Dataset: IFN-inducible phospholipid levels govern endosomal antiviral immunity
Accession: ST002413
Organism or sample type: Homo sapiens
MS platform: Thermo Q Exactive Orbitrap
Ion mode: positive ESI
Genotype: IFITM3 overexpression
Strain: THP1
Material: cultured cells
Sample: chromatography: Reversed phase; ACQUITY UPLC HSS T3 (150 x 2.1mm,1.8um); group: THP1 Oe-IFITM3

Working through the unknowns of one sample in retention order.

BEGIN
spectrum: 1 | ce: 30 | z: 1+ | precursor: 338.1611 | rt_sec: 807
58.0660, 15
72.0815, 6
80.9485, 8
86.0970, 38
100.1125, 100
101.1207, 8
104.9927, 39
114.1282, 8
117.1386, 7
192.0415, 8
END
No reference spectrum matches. No confident formula. Low-mass fragments fit 117.1386 C6H17N2+, 114.1282 C7H16N+, 100.1125 C6H14N+, 86.0970 C5H12N+, 72.0815 C4H10N+, 58.0660 C3H8N+. Commonly read as 86.0970 (leucine or isoleucine immonium), though other structures fit.

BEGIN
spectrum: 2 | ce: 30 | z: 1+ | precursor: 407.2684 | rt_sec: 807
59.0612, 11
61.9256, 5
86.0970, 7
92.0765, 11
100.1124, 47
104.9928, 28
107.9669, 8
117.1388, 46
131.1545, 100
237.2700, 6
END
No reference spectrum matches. Candidate ion formulas, none certain: C26H35N2O2+ (58% of fragment height). Low-mass fragments fit 131.1545 C7H19N2+, 117.1388 C6H17N2+, 100.1124 C6H14N+, 86.0970 C5H12N+, 59.0612 C2H7N2+.

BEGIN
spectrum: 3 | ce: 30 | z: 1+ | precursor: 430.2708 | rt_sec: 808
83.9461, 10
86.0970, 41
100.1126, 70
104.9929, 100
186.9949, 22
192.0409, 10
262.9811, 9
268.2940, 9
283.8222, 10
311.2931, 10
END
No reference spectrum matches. No confident formula. Low-mass fragments fit 100.1126 C6H14N+, 86.0970 C5H12N+. Commonly read as 86.0970 (leucine or isoleucine immonium), though other structures fit. The spectrum may be mixed.

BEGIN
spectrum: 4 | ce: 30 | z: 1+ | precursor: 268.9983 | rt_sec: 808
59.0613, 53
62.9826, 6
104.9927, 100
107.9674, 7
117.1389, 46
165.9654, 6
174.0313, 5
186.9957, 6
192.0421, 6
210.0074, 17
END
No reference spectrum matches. No confident formula. Low-mass fragments fit 59.0613 C2H7N2+.

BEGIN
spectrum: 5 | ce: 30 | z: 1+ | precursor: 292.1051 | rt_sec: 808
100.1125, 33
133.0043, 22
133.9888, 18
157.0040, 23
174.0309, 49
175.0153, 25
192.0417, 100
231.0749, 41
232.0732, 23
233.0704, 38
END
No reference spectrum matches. No confident formula. Low-mass fragments fit 100.1125 C6H14N+.

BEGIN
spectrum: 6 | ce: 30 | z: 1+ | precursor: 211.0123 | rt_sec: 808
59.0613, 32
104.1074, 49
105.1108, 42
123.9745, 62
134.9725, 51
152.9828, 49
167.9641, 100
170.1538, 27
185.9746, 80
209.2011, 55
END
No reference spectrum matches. No confident formula. Low-mass fragments fit 59.0613 C2H7N2+.

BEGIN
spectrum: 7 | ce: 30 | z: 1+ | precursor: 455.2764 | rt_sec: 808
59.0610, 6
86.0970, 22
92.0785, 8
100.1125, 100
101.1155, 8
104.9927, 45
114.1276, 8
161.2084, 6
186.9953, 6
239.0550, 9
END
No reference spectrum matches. No confident formula. Low-mass fragments fit 114.1276 C7H16N+, 100.1125 C6H14N+, 86.0970 C5H12N+, 59.0610 C2H7N2+. Commonly read as 86.0970 (leucine or isoleucine immonium), though other structures fit.

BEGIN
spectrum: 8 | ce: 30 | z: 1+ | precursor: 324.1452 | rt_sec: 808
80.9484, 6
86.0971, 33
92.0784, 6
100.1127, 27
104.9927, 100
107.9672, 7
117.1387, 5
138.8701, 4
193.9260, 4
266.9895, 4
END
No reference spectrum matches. No confident formula. Low-mass fragments fit 100.1127 C6H14N+, 86.0971 C5H12N+. Commonly read as 86.0971 (leucine or isoleucine immonium), though other structures fit.

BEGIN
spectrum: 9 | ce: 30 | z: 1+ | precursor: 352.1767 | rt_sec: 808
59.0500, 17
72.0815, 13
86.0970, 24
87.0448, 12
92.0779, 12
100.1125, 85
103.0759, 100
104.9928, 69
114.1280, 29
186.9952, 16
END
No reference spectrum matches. No confident formula. Low-mass fragments fit 114.1280 C7H16N+, 103.0759 C5H11O2+, 100.1125 C6H14N+, 87.0448 C4H7O2+, 86.0970 C5H12N+, 72.0815 C4H10N+, 59.0500 C3H7O+. Commonly read as 86.0970 (leucine or isoleucine immonium), though other structures fit.

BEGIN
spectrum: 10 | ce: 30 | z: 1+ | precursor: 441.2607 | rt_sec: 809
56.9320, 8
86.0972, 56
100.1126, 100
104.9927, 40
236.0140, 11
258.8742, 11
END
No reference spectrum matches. No confident formula. Low-mass fragments fit 100.1126 C6H14N+, 86.0972 C5H12N+. Commonly read as 86.0972 (leucine or isoleucine immonium), though other structures fit.

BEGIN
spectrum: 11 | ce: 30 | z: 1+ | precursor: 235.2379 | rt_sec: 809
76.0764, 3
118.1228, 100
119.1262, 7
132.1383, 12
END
Best ion formula, uncertain: C12H31N2O2+. The call may need more than this one scan. (p = 0.67).
Peaks:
  m/z 118.1228 C6H16NO+
  m/z 132.1383 C7H18NO+

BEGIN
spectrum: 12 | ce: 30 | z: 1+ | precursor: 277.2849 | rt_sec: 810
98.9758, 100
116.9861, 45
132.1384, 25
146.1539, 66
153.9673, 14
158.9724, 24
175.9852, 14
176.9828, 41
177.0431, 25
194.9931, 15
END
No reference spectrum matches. No confident formula. Low-mass fragments fit 146.1539 C8H20NO+, 132.1384 C7H18NO+.

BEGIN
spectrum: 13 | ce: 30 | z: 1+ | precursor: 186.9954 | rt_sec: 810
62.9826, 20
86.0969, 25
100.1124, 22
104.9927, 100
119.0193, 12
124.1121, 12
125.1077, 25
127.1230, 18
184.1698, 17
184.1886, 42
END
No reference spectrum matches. No confident formula.

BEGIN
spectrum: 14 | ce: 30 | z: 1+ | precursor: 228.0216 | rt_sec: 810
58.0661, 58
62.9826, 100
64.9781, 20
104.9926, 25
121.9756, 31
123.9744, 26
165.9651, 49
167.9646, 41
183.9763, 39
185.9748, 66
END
Likely inorganic or metal-containing ion. (p = 0.80)

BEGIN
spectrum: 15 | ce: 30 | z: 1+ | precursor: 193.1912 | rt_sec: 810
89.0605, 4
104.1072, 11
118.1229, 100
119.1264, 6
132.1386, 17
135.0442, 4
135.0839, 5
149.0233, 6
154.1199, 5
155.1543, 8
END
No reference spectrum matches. No confident formula. Low-mass fragments fit 132.1386 C7H18NO+, 118.1229 C6H16NO+, 104.1072 C5H14NO+.

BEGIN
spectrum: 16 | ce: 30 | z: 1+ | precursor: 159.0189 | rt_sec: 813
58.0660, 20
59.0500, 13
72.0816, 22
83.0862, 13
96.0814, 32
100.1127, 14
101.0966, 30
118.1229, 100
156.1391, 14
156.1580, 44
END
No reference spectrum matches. No confident formula.

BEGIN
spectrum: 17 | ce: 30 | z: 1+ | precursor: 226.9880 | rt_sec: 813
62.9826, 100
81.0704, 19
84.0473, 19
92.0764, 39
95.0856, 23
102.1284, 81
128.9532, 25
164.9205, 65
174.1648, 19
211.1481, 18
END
Likely inorganic or metal-containing ion. A better scan would help confirm this. (p = 0.78) The spectrum may be mixed.

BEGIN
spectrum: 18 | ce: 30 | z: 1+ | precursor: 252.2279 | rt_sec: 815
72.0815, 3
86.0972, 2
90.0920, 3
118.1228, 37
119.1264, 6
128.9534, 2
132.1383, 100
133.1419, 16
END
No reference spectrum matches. No confident formula. Low-mass fragments fit 132.1383 C7H18NO+, 118.1228 C6H16NO+.

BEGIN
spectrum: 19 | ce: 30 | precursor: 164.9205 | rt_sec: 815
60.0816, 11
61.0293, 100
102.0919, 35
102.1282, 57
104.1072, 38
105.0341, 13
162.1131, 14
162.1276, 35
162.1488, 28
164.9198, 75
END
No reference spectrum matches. No confident formula.

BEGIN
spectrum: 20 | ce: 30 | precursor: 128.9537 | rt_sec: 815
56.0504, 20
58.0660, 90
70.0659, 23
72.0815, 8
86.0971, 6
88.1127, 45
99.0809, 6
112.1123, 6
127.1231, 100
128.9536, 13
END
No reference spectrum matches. No confident formula.

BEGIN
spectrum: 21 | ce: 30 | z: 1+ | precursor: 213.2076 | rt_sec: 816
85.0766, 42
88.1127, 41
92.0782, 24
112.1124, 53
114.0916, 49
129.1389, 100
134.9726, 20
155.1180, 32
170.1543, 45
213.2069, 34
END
Best ion formula, uncertain: C11H25N4+. (p = 0.51).
Peaks:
  m/z 85.0766 C4H9N2+
  m/z 88.1127 C5H14N+
  m/z 112.1124 C7H14N+
  m/z 129.1389 C7H17N2+ loss of C4H8N2
  m/z 213.2069 precursor

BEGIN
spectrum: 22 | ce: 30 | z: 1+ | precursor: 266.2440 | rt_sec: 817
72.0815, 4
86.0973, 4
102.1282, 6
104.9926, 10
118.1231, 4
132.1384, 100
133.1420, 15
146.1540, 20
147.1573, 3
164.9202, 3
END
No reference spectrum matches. No confident formula. Low-mass fragments fit 146.1540 C8H20NO+, 132.1384 C7H18NO+, 102.1282 C6H16N+.

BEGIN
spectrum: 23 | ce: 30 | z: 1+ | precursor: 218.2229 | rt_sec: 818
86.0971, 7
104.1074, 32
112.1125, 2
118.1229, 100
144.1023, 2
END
Best ion formula, uncertain: C11H28N3O+. The call may need more than this one scan. (p = 0.69) The spectrum may be mixed.
Peaks:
  m/z 86.0971 C5H12N+
  m/z 104.1074 C5H14NO+
  m/z 118.1229 C6H16NO+

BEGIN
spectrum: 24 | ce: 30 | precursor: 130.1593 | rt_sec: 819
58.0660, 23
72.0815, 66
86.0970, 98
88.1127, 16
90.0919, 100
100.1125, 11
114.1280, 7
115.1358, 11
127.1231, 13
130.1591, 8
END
Composition C8H20N+; not identified further. Likely class: Organonitrogen compounds. (p = 0.95).
Peaks:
  m/z 58.0660 C3H8N+ loss of C5H12
  m/z 72.0815 C4H10N+ loss of C4H10
  m/z 86.0970 C5H12N+ loss of C3H8
  m/z 88.1127 C5H14N+ loss of C3H6
  m/z 100.1125 C6H14N+ loss of C2H6
  m/z 114.1280 C7H16N+ loss of CH4
  m/z 130.1591 precursor
Possible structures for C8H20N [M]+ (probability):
  6% diethyl-methyl-propylazanium, CCC[N+](C)(CC)CC
  4% Tetraethylammonium, CC[N+](CC)(CC)CC
  90% not listed

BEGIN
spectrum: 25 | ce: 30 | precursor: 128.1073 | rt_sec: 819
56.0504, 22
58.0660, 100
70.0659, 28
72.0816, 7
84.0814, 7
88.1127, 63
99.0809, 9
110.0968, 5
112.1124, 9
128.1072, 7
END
Likely formula C7H13NO ([M+H]+, ion C7H14NO+). (p = 0.86) The spectrum may be mixed.
Peaks:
  m/z 56.0504 C3H6N+ loss of C4H8O
  m/z 58.0660 C3H8N+ loss of C4H6O
  m/z 70.0659 C4H8N+ loss of C3H6O
  m/z 72.0816 C4H10N+ loss of C3H4O
  m/z 84.0814 C5H10N+ loss of C2H4O
  m/z 99.0809 C6H11O+ loss of CH3N
  m/z 110.0968 C7H12N+ loss of H2O
  m/z 128.1072 precursor

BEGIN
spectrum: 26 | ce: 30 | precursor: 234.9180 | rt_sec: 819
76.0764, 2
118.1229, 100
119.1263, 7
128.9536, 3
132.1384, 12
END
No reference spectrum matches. No confident formula. The spectrum may be mixed.

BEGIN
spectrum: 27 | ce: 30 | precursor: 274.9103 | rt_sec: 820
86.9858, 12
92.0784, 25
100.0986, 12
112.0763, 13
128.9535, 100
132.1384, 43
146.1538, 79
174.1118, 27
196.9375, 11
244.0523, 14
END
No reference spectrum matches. No confident formula.

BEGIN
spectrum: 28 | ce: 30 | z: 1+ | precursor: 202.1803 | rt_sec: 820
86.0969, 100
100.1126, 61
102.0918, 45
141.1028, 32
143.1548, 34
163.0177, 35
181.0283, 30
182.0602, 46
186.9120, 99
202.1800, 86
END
Best ion formula, uncertain: C11H24NO2+. Much of the strong signal is not assigned to this ion. The spectrum may be mixed.

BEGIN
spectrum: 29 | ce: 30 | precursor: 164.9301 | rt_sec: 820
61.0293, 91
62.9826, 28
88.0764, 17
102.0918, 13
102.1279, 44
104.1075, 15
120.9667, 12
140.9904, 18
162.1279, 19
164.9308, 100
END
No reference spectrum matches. No confident formula.

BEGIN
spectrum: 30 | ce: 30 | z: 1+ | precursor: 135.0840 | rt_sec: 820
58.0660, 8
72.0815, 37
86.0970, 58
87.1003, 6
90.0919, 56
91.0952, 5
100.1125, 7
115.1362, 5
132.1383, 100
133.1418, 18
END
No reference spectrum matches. No confident formula. Low-mass fragments fit 72.0815 C4H10N+, 58.0660 C3H8N+.

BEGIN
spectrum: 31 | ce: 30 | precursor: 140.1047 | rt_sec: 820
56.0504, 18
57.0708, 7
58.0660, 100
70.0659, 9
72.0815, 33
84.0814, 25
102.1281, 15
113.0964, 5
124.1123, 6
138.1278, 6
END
Best ion formula, uncertain: C6H15NNaO+. (p = 0.79) The spectrum may be mixed.
Peaks:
  m/z 56.0504 C3H6N+ loss of C3H9NaO
  m/z 57.0708 C4H9+ loss of C2H6NNaO
  m/z 58.0660 C3H8N+ loss of C3H7NaO
  m/z 70.0659 C4H8N+ loss of C2H7NaO
  m/z 72.0815 C4H10N+ loss of C2H5NaO
  m/z 84.0814 C5H10N+ loss of CH5NaO
Possible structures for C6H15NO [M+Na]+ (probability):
  10% N,N-Diethylethanolamine, CCN(CC)CCO
  90% not listed

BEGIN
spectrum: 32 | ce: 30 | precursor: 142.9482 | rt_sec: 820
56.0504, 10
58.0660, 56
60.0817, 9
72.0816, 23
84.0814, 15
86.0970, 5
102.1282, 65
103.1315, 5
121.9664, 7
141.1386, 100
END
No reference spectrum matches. No confident formula. The spectrum may be mixed.

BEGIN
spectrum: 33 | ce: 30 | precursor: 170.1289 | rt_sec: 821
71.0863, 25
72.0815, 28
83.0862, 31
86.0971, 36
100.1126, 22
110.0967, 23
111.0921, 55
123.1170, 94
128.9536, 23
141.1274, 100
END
Best ion formula, uncertain: C8H16N3O+. (p = 0.59) The spectrum may be mixed.
Peaks:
  m/z 71.0863 C5H11+ loss of C3H5N3O
  m/z 72.0815 C4H10N+ loss of C4H6N2O
  m/z 83.0862 C6H11+ loss of C2H5N3O
  m/z 86.0971 C5H12N+ loss of C3H4N2O
  m/z 100.1126 C6H14N+ loss of C2H2N2O
  m/z 110.0967 C7H12N+ loss of CH4N2O
  m/z 111.0921 C6H11N2+ loss of C2H5NO

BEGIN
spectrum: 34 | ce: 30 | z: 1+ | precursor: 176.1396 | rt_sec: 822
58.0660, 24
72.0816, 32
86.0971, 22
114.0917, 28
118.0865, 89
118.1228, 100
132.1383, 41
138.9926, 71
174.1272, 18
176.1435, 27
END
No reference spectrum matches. No confident formula. Low-mass fragments fit 132.1383 C7H18NO+, 118.1228 C6H16NO+, 118.0865 C5H12NO2+, 114.0917 C6H12NO+, 86.0971 C5H12N+, 72.0816 C4H10N+, 58.0660 C3H8N+. Commonly read as 86.0971 (leucine or isoleucine immonium), though other structures fit.
